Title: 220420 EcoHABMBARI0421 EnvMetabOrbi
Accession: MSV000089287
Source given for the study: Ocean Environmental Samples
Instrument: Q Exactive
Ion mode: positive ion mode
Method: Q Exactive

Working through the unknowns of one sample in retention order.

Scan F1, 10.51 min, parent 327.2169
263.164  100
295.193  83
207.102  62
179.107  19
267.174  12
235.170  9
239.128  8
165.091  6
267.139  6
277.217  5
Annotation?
Main product ions: 263.164 C16H23O3+, 179.107 C11H15O2+. Tentative composition C18H31O5+.

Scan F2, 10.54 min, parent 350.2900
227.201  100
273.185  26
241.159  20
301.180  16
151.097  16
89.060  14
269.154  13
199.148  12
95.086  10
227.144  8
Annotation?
Tentative composition C18H40NO5+. The call may need more than this one scan. Much of the strong signal is not assigned to this ion.

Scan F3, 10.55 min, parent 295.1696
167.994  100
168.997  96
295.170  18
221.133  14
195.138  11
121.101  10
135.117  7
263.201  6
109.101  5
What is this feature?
Tentative composition C20H23O2+. The call may need more than this one scan. Much of the strong signal is not assigned to this ion.

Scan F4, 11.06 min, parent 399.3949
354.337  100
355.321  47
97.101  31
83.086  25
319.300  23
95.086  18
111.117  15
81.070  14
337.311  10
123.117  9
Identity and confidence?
Precursor loses C2H7N to 354.337. By mass alone: 97.101 C7H13+, 95.086 C7H11+, 83.086 C6H11+.
